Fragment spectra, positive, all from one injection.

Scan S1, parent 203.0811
60-100%:
185.0712 [C11H9N2O+ (H2O lost)]
5-25%:
84.0477, 91.0535 [C7H7+], 103.0560, 116.0473, 130.0680, 157.0759 [C10H9N2+ (CH2O2 lost)], 163.9440, 172.0977, 186.0719, 203.0811 [C11H11N2O2+ precursor]
0-5%:
77.0366, 102.0468, 131.0494 [C9H7O+ (C2H4N2O lost)], 156.0666, 184.0586
-> [M+H]+ of C11H10N2O2; best candidate, uncertain: Vasicinone, O=c1c2ccccc2nc2n1CCC2O. A better scan would help confirm this. (p = 0.53). RT 0.3 min.
Chance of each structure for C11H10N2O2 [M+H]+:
Vasicinone, O=c1c2ccccc2nc2n1CCC2O: 53%
something else: 47%

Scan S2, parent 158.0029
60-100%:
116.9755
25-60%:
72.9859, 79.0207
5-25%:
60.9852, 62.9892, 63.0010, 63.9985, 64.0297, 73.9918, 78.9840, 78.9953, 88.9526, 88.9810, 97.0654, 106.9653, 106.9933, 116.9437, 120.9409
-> Reads as inorganic or metal-containing ion. A better scan would help confirm this. (p = 0.78). RT 0.3 min.

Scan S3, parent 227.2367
60-100%:
55.0538 [C4H7+]
25-60%:
69.0691 [C5H9+], 83.0862 [C6H11+]
5-25%:
84.0879, 90.9800, 94.0657, 97.0997, 114.9722, 120.9621, 130.9644, 138.9658, 145.9387, 155.0582, 161.9455, 166.9590, 174.9797, 184.9700, 210.9311
-> Likely formula C15H30O ([M+H]+, ion C15H31O+). (p = 0.78). RT 0.3 min.
Chance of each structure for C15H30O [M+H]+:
2-methyltetradec-1-en-3-ol, C=C(C)C(O)CCCCCCCCCCC: 4%
something else: 96%

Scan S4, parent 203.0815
60-100%:
185.0718 [C11H9N2O+ (H2O lost)], 203.0826 [C11H11N2O2+ precursor]
25-60%:
186.0723
5-25%:
54.0325, 63.0226 [C5H3+], 65.0415, 79.0540 [C6H7+], 82.0279 [C4H4NO+], 84.9598, 90.9489, 95.0835, 114.0403, 120.0892, 131.0863 [C10H11+ (CN2O2 lost)], 140.0485, 150.9970, 156.0691, 174.1008
-> [M+H]+ of C11H10N2O2; best candidate, uncertain: Vasicinone, O=c1c2ccccc2nc2n1CCC2O. Likely class: Diazanaphthalenes. (p = 0.61). RT 0.3 min.
Chance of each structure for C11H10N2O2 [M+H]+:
Vasicinone, O=c1c2ccccc2nc2n1CCC2O: 61%
something else: 39%

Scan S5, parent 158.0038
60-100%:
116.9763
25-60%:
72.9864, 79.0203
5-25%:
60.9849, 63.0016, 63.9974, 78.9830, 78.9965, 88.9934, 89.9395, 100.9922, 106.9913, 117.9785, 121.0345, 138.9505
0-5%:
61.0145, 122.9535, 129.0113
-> Reads as inorganic or metal-containing ion. (p = 0.80). RT 0.3 min.

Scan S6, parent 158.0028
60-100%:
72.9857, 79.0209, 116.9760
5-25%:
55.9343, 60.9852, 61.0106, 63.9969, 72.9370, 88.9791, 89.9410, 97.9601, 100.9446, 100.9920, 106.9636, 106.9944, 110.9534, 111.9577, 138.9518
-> Reads as inorganic or metal-containing ion. (p = 0.80). RT 0.3 min.

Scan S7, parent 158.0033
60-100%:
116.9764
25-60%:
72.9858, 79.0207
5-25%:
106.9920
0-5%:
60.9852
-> Reads as inorganic or metal-containing ion. (p = 0.80). RT 0.4 min.

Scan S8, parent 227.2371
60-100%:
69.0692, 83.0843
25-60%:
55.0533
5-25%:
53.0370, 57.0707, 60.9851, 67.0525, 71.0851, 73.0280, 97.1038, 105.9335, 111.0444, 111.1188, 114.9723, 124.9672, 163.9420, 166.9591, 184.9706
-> The ion is C15H31O+. A better scan would help confirm this. RT 0.4 min.

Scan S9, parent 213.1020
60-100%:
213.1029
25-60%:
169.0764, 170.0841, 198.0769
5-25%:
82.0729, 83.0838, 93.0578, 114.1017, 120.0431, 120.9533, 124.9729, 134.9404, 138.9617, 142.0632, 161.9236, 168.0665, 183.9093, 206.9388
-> [M+H]+ of C13H12N2O; best candidate, uncertain: Harmine, COc1ccc2c(c1)[nH]c1c(C)nccc12. RT 0.4 min.

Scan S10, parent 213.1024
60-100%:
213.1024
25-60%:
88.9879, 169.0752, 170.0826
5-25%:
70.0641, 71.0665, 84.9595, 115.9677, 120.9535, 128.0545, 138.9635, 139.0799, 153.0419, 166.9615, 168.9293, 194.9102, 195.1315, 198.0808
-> Likely formula C13H12N2O ([M+H]+, ion C13H13N2O+). RT 0.4 min.

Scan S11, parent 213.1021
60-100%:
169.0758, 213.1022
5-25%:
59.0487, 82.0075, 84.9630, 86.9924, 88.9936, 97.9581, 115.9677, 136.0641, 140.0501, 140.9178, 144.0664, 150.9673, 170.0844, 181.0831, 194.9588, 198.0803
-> Likely formula C13H12N2O ([M+H]+, ion C13H13N2O+). RT 0.4 min.

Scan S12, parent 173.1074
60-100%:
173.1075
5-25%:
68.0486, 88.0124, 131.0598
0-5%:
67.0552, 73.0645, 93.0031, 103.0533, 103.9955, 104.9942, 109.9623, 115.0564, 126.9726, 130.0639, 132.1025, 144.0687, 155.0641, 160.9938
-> Ion formula probably C11H13N2+. RT 0.5 min.

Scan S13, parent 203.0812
60-100%:
185.0710 [C11H9N2O+ (H2O lost)]
25-60%:
203.0803 [C11H11N2O2+ precursor]
5-25%:
53.0369, 77.0379 [C6H5+], 82.0338, 93.0709 [C7H9+], 103.0557, 104.0546, 105.0368, 118.0532, 118.0900, 128.9373, 129.0554, 130.0410, 147.0579, 155.0582, 156.0686, 184.0629
-> [M+H]+ of C11H10N2O2; best candidate, uncertain: Vasicinone, O=c1c2ccccc2nc2n1CCC2O. (p = 0.61). RT 0.5 min.
Chance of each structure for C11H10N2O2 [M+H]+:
Vasicinone, O=c1c2ccccc2nc2n1CCC2O: 61%
something else: 39%

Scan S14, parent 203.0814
60-100%:
185.0708 [C11H9N2O+ (H2O lost)]
25-60%:
203.0806 [C11H11N2O2+ precursor]
5-25%:
77.0377 [C6H5+ phenyl], 105.0437, 106.0645 [C7H8N+ (C4H3NO2 lost)], 116.0525, 128.0538, 130.0640, 170.1087, 186.0731
0-5%:
51.0227 [C4H3+], 104.0646, 117.0693 [C9H9+ (C2H2N2O2 lost)]
-> Likely Vasicinone, O=c1c2ccccc2nc2n1CCC2O (C11H10N2O2, [M+H]+). Likely class: Diazanaphthalenes. A better scan would help confirm this. (p = 0.83). RT 0.6 min.
Chance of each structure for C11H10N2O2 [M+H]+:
Vasicinone, O=c1c2ccccc2nc2n1CCC2O: 83%
something else: 17%

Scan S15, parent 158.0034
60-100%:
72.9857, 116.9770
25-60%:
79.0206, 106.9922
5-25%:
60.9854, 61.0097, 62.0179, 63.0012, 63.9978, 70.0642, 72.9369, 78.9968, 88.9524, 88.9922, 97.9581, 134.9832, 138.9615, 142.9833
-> Reads as inorganic or metal-containing ion. (p = 0.80). RT 0.6 min.

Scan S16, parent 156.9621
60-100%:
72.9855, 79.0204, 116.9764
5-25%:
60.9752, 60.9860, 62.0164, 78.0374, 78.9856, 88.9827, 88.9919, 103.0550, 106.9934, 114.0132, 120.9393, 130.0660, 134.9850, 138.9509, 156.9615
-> Losses from the precursor: H2O to 138.9509. RT 0.6 min.

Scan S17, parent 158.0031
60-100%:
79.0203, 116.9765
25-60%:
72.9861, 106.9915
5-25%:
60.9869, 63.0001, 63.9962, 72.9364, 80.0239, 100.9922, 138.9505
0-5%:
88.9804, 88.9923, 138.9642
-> Reads as inorganic or metal-containing ion. (p = 0.80). RT 0.6 min.

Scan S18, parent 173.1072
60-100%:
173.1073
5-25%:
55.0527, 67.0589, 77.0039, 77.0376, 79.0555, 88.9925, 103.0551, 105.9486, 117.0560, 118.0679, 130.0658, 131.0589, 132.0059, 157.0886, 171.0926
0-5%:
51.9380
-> Ion formula probably C11H13N2+. RT 0.6 min.

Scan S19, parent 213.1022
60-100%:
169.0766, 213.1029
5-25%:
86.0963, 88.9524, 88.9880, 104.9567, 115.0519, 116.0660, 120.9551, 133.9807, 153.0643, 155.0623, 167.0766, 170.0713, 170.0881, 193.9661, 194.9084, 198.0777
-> Likely formula C13H12N2O ([M+H]+, ion C13H13N2O+). RT 0.6 min.

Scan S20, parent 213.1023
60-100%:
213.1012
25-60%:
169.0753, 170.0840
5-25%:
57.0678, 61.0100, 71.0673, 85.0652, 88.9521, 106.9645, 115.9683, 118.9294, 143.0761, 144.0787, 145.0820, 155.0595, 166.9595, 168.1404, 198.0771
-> Likely formula C13H12N2O ([M+H]+, ion C13H13N2O+). RT 0.6 min.

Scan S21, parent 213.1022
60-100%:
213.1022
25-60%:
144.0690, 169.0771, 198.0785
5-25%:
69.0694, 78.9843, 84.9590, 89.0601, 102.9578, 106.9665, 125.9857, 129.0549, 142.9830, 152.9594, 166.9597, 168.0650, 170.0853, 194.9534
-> Likely formula C13H12N2O ([M+H]+, ion C13H13N2O+). RT 0.6 min.

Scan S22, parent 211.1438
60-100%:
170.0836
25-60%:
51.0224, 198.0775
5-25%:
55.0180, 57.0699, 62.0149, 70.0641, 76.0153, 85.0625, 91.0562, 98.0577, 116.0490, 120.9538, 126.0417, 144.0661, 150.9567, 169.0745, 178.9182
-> Ion formula probably C11H19N2O2+. Some main peaks are unassigned, so the spectrum may be mixed. RT 0.7 min.

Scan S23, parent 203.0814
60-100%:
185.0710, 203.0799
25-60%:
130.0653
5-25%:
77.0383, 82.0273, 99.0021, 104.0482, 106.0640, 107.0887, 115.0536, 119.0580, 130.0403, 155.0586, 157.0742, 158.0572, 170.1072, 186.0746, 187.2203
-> Losses from the precursor: H2O to 185.0710. Candidate ion formulas, none certain: C11H11N2O2+ (35% of fragment height). The first would be C11H10N2O2 as [M+H]+. If C11H11N2O2+: fragments: 185.0710 C11H9N2O+, 130.0653 C9H8N+, 115.0536 C9H7+, 77.0383 C6H5+. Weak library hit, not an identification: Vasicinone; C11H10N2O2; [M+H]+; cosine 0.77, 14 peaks. RT 0.8 min.

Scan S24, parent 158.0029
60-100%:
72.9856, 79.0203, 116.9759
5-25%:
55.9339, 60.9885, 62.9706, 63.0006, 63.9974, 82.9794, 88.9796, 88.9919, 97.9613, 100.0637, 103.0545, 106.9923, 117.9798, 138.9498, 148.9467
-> Reads as inorganic or metal-containing ion. (p = 0.80). RT 0.8 min.

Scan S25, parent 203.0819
60-100%:
185.0712 [C11H9N2O+ (H2O lost)]
25-60%:
203.0819 [C11H11N2O2+ precursor]
5-25%:
77.0385 [C6H5+], 90.0463, 102.0473, 105.0338 [C7H5O+ (C4H6N2O lost)], 128.0470, 130.0652 [C9H8N+ (C2H3NO2 lost)], 133.1006, 155.0599 [C10H7N2+ (CH4O2 lost)], 158.0602 [C10H8NO+ (CH3NO lost)], 184.9674, 186.0744
0-5%:
82.0273, 98.0621, 117.0572, 130.0282, 167.0650
-> [M+H]+ of C11H10N2O2; best candidate, uncertain: Vasicinone, O=c1c2ccccc2nc2n1CCC2O. Likely class: Diazanaphthalenes. (p = 0.61). RT 0.8 min.
Chance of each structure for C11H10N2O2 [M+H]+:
Vasicinone, O=c1c2ccccc2nc2n1CCC2O: 61%
something else: 39%

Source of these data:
Species: Pseudomonas aeruginosa
Instrument: timsTOF Pro
Material: bacterial cell pellet
Strain: isolate F1959
Medium: LB medium
Method: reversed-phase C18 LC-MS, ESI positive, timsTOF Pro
Time: grown to OD600 about 2
Extract: methanol
Project: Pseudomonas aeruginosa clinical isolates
